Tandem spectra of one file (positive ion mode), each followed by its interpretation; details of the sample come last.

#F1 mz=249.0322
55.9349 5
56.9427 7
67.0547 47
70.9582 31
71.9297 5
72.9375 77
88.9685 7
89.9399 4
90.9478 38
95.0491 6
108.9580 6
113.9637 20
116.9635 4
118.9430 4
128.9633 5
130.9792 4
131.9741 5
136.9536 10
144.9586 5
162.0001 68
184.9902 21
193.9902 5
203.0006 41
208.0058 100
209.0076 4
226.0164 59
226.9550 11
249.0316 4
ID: Probably not a sample metabolite as such: iron adduct ion, FeC10H13N2O2+. tR 2.9 min.

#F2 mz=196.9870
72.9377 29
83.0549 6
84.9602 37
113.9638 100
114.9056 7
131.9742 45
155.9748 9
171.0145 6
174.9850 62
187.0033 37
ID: Reads as inorganic or metal-containing ion. tR 0.3 min.

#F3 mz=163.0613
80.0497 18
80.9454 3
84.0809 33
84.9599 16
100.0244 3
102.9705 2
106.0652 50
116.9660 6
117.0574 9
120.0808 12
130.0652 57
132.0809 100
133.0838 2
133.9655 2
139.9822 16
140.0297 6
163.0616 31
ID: Unknown. tR 0.4 min.

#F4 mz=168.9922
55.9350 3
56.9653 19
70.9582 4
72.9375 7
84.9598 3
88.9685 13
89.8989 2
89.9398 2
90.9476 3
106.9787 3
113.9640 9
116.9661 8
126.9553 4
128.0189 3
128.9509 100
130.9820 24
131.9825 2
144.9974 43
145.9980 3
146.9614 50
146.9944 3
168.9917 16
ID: Reads as inorganic or metal-containing ion. tR 0.3 min.

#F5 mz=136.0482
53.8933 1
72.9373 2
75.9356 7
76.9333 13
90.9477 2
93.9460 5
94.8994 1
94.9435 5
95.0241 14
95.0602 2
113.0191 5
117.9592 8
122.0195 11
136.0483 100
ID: No annotation. tR 0.3 min.

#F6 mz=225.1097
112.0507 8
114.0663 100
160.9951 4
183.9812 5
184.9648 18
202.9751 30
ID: Not annotated. tR 0.3 min.

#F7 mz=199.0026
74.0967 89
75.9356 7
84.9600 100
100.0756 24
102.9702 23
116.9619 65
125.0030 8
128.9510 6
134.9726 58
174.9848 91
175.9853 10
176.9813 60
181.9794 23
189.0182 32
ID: Reads as inorganic or metal-containing ion. tR 0.3 min.

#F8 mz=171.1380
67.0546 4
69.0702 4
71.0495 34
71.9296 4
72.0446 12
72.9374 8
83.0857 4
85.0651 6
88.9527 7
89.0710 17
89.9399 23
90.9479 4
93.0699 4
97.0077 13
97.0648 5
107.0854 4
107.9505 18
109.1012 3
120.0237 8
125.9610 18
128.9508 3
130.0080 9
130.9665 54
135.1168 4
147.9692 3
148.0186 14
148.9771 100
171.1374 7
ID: Composition C10H19O2+; not identified further. Much of the strong signal is not assigned to this ion. tR 2.4 min.

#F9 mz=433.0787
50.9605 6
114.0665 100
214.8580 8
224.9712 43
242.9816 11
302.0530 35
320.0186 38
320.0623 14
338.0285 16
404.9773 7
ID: No annotation. tR 0.3 min.

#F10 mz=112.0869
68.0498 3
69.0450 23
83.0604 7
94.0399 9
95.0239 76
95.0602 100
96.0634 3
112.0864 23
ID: [M+H]+ of C5H9N3; best candidate, uncertain: Histamine, NCCc1c[nH]cn1. This spectrum alone may not be enough to confirm it. tR 0.2 min.
Possible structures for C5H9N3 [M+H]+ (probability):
  Histamine, NCCc1c[nH]cn1: 0.68
  something else: 0.32
Peaks:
  112.0864 C5H10N3+ precursor
  95.0602 C5H7N2+ (loss of NH3)
  83.0604 C4H7N2+ (loss of CH3N)
  69.0450 C3H5N2+ (loss of C2H5N)

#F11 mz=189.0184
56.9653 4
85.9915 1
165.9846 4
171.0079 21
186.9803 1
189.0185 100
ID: Ion C10H5O4+, likely [M+H]+ of C10H4O4; structure open. tR 0.3 min.
Possible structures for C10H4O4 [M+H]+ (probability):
  naphthalene-1,4,5,8-tetrone, O=c1ccc(=O)c2c(=O)ccc(=O)c1=2: 0.28
  1,2,5,8-tetrahydronaphthalene-1,2,5,8-tetrone, O=c1ccc(=O)c2c(=O)c(=O)ccc1=2: 0.15
  something else: 0.57

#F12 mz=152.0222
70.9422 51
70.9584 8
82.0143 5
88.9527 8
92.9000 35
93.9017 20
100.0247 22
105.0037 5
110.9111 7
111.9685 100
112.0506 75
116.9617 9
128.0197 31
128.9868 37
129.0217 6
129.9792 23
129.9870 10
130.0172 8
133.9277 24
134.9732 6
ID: Reads as inorganic or metal-containing ion. tR 0.3 min.

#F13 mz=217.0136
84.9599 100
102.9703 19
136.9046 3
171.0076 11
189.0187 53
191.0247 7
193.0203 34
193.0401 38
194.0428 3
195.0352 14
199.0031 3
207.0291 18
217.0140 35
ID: Mass differences fit CO to 189.0187, CH2O2 to 171.0076. tR 0.3 min.

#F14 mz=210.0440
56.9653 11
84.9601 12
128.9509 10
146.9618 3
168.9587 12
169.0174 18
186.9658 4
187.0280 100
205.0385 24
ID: Probably not a sample metabolite as such: calcium adduct ion, CaC8H12NO3+. tR 2.9 min.

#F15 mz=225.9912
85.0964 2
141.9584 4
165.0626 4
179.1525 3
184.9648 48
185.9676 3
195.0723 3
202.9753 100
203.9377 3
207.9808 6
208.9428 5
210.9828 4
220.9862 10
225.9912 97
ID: Reads as inorganic or metal-containing ion. tR 0.3 min.

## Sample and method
Instrument: Q Exactive
Run details: material: Sigma chemical standard mixture; method: C18 reversed-phase UHPLC, Q Exactive, LC-MS/MS; run type: standard
Dataset: ONR - Primary - Standards
